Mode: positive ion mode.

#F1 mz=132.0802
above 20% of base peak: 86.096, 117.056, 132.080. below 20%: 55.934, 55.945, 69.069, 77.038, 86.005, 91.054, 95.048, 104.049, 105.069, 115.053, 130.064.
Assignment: Composition C9H10N+; not identified further. Observed at 404 s.

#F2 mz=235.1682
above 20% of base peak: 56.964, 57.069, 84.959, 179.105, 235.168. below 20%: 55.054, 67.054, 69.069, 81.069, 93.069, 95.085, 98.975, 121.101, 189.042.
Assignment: Tentatively 3,5-Ditert-butyl-4-hydroxybenzaldehyde, CC(C)(C)c1cc(C=O)cc(C(C)(C)C)c1O or a related isomer (C15H22O2, [M+H]+). Observed at 404 s.
Peak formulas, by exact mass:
- 55.054 C4H7+
- 57.069 C4H9+
- 67.054 C5H7+
- 69.069 C5H9+
- 81.069 C6H9+
- 93.069 C7H9+
- 95.085 C7H11+
- 121.101 C9H13+
- 179.105 C11H15O2+
- 235.168 C15H23O2+ precursor
Candidates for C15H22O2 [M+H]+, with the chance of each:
- 3,5-Ditert-butyl-4-hydroxybenzaldehyde, CC(C)(C)c1cc(C=O)cc(C(C)(C)C)c1O (0.36)
- 3,5-Di-tert-butylsalicylaldehyde, CC(C)(C)c1cc(C=O)c(O)c(C(C)(C)C)c1 (0.12)
- none of these (0.52)

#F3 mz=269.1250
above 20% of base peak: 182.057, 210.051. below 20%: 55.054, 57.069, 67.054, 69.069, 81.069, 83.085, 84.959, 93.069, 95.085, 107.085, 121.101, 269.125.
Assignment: Likely Hypaphorine, C[N+](C)(C)C(Cc1c[nH]c2ccccc12)C(=O)O (C14H18N2O2, [M+Na]+). Observed at 405 s.
Peak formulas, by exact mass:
- 55.054 C4H7+
- 57.069 C4H9+
- 67.054 C5H7+
- 69.069 C5H9+
- 81.069 C6H9+
- 83.085 C6H11+
- 93.069 C7H9+
- 95.085 C7H11+
- 107.085 C8H11+
- 121.101 C9H13+
- 182.057 C10H9NNaO+
- 210.051 C11H9NNaO2+
- 269.125 C14H18N2NaO2+ precursor
Candidates, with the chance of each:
- Hypaphorine, C[N+](C)(C)C(Cc1c[nH]c2ccccc12)C(=O)O as [M+Na]+ (0.74)
- 3-(1H-indol-3-yl)-2-(propylamino)propanoic acid, CCCNC(Cc1c[nH]c2ccccc12)C(=O)O as [M+Na]+ (0.07)
- none of these (0.19)

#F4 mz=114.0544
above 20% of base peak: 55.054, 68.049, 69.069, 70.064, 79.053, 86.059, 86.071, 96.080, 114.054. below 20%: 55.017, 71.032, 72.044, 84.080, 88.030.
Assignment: Ion C5H8NO2+, likely [M+H]+ of C5H7NO2; structure open. Observed at 405 s.
Peak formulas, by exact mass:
- 55.017 C3H3O+
- 55.054 C4H7+
- 68.049 C4H6N+
- 70.064 C4H8N+
- 72.044 C3H6NO+
- 86.059 C4H8NO+
- 114.054 C5H8NO2+ precursor

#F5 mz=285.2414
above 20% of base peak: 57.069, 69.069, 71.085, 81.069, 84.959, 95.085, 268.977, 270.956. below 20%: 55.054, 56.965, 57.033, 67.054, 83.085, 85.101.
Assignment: Composition C17H33O3+; not identified further. Observed at 406 s.
Peak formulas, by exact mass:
- 55.054 C4H7+
- 57.033 C3H5O+
- 57.069 C4H9+
- 67.054 C5H7+
- 69.069 C5H9+
- 71.085 C5H11+
- 81.069 C6H9+
- 83.085 C6H11+
- 85.101 C6H13+
- 95.085 C7H11+

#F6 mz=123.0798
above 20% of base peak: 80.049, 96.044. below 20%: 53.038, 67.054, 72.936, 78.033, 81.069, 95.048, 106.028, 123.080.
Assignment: Composition C8H11O+; not identified further. This ion alone may not settle the call. Much of the strong signal is not assigned to this ion. Observed at 406 s.

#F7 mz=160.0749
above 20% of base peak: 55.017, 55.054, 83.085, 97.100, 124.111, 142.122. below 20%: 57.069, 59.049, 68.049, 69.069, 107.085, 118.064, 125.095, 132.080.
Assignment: Composition C10H10NO+; not identified further. A better scan would help confirm this. Much of the strong signal is not assigned to this ion. Observed at 407 s.

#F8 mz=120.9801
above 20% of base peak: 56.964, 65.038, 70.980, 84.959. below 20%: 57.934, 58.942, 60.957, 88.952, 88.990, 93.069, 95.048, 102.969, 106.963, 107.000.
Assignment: Probably not a sample metabolite as such: calcium adduct ion, CaCH5O4+. Observed at 407 s.

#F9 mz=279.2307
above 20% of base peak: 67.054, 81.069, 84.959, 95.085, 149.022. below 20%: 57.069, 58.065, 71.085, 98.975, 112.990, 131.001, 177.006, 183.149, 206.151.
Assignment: Ion formula probably C18H31O2+. Much of the strong signal is not assigned to this ion. Observed at 407 s.

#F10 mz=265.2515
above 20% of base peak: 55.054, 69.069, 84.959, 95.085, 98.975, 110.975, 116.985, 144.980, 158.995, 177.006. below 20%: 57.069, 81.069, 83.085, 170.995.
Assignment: Composition C18H33O+; not identified further. Much of the strong signal is not assigned to this ion. Observed at 407 s.

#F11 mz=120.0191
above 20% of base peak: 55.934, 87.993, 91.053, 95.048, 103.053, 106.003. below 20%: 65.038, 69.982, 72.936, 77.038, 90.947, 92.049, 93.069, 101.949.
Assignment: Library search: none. No confident formula. Precursor loses CH4O to 87.993. Fragments with one fitting formula: 65.038 C5H5+. Observed at 407 s.

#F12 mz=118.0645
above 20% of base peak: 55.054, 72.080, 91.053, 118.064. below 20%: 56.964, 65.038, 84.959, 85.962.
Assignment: Ion formula probably C8H8N+. May be an in-source fragment. Observed at 407 s.

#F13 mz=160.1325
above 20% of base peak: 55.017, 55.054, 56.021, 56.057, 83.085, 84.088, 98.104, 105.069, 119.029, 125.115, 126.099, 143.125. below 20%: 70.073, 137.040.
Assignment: Composition C8H18NO2+; not identified further. Much of the strong signal is not assigned to this ion. Observed at 408 s.

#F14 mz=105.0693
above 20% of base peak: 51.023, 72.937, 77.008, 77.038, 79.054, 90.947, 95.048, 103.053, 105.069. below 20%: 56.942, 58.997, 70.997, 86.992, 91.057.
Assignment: Ion formula probably C8H9+. Observed at 408 s.

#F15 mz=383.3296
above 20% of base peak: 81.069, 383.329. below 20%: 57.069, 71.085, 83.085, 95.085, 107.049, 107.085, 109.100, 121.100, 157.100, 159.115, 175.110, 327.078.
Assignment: Tentatively 3,5-cholestadien-7-one, CC(C)CCCC(C)C1CCC2C3C(=O)C=C4C=CCCC4(C)C3CCC12C or a related isomer (C27H42O, [M+H]+). Observed at 409 s.
Peak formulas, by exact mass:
- 57.069 C4H9+
- 71.085 C5H11+
- 81.069 C6H9+
- 83.085 C6H11+
- 95.085 C7H11+
- 107.049 C7H7O+
- 107.085 C8H11+
- 109.100 C8H13+
- 121.100 C9H13+
- 157.100 C12H13+
- 159.115 C12H15+
- 175.110 C12H15O+
- 383.329 C27H43O+ precursor
Candidates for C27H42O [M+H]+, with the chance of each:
- 3,5-cholestadien-7-one, CC(C)CCCC(C)C1CCC2C3C(=O)C=C4C=CCCC4(C)C3CCC12C (0.41)
- CC(C)CCCC(C)C1CCC2C3=CC=C4CC(=O)CCC4(C)C3CCC21C (0.20)
- CC(C)CCCC(C)C1CCC2C3=CC(=O)C4CC=CCC4(C)C3CCC21C (0.06)
- none of these (0.33)

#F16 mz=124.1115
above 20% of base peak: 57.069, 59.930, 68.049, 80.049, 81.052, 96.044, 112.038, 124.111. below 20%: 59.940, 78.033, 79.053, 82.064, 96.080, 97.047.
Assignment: Ion formula probably C8H14N+. May be an in-source fragment. Observed at 409 s.

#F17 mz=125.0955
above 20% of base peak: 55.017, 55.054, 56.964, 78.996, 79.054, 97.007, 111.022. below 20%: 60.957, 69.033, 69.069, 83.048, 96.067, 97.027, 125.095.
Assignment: Ion formula probably C8H13O+. May be an in-source fragment. Observed at 409 s.

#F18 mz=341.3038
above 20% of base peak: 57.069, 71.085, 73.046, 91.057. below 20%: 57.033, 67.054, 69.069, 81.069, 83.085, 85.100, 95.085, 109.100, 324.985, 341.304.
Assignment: Composition C21H41O3+; not identified further. Much of the strong signal is not assigned to this ion. Observed at 409 s.

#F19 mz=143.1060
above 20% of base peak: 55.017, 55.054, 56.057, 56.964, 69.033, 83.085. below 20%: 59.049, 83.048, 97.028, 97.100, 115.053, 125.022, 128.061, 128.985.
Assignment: Ion C8H15O2+, likely [M+H]+ of C8H14O2; structure open. Observed at 410 s.
Peak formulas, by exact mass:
- 55.017 C3H3O+
- 55.054 C4H7+
- 59.049 C3H7O+
- 69.033 C4H5O+
- 83.048 C5H7O+
- 83.085 C6H11+
- 97.100 C7H13+

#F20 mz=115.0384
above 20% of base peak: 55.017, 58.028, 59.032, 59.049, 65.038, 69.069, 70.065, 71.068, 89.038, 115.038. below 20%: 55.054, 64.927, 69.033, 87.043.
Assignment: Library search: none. No confident formula. Precursor loses CO to 87.043, CH2O2 to 69.033, C2H4O2 to 55.017. Fragments with one fitting formula: 87.043 C4H7O2+, 69.033 C4H5O+, 65.038 C5H5+, 59.049 C3H7O+, 58.028 C2H4NO+, 55.054 C4H7+, 55.017 C3H3O+. Observed at 410 s.

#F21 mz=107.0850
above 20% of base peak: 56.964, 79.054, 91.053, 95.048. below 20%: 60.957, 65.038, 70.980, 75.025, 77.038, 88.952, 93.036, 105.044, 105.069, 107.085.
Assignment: Composition C8H11+; not identified further. This ion alone may not settle the call. Much of the strong signal is not assigned to this ion. Observed at 410 s.

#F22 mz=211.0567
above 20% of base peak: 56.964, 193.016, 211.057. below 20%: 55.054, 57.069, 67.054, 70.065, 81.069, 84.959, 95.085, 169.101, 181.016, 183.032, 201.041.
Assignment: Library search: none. No confident formula. Fragments with one fitting formula: 81.069 C6H9+, 67.054 C5H7+, 57.069 C4H9+, 55.054 C4H7+. Observed at 410 s.

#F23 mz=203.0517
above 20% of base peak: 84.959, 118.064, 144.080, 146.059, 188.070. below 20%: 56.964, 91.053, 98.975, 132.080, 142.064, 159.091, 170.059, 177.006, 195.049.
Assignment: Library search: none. No confident formula. Fragments with one fitting formula: 142.064 C10H8N+, 91.053 C7H7+. Observed at 411 s.

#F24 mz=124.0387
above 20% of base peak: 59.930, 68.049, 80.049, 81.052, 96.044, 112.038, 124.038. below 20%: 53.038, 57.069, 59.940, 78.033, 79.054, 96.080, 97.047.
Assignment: Ion C6H6NO2+, likely [M+H]+ of C6H5NO2; structure open. Observed at 411 s.
Peak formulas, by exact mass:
- 53.038 C4H5+
- 68.049 C4H6N+
- 78.033 C5H4N+
- 80.049 C5H6N+
- 96.044 C5H6NO+
- 124.038 C6H6NO2+ precursor

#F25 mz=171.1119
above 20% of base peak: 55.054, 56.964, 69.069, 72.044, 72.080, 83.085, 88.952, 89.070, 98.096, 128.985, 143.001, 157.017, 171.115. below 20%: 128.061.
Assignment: Ion C8H15N2O2+, likely [M+H]+ of C8H14N2O2; structure open. Observed at 411 s.
Peak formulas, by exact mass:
- 55.054 C4H7+
- 69.069 C5H9+
- 72.044 C3H6NO+
- 72.080 C4H10N+
- 83.085 C6H11+
- 89.070 C3H9N2O+
- 98.096 C6H12N+
Candidates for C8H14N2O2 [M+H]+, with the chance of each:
- 2-methyl-5-propan-2-yl-2,5-dihydropyrazine-3,6-diol, CC1N=C(O)C(C(C)C)N=C1O (0.19)
- none of these (0.81)

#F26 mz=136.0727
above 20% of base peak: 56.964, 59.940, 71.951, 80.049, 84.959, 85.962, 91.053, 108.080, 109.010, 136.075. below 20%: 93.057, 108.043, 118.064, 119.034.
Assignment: Composition C6H11NNaO+; not identified further. This ion alone may not settle the call. Much of the strong signal is not assigned to this ion. Observed at 412 s.

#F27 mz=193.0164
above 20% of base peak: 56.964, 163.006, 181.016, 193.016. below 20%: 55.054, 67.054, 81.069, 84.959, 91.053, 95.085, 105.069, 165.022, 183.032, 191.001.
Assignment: Probably not a sample metabolite as such: calcium adduct ion, CaC8H9O3+. Observed at 412 s.

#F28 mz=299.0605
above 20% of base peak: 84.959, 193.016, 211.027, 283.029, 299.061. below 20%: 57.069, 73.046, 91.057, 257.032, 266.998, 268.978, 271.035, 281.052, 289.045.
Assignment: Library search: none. No confident formula. Fragments with one fitting formula: 57.069 C4H9+. Observed at 412 s.

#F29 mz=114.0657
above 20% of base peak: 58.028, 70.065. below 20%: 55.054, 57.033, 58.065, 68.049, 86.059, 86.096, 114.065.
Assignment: Ion C4H8N3O+, likely [M+H]+ of C4H7N3O; structure open. Observed at 412 s.

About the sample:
Species: Homo sapiens
Acquired on: Orbitrap Fusion Lumos
Method: C18 HSS T3, positive mode
Material: plasma (NIST RM 8231 suite)
Group: suite 1 material A
Extract: cold ethanol protein precipitation
Study: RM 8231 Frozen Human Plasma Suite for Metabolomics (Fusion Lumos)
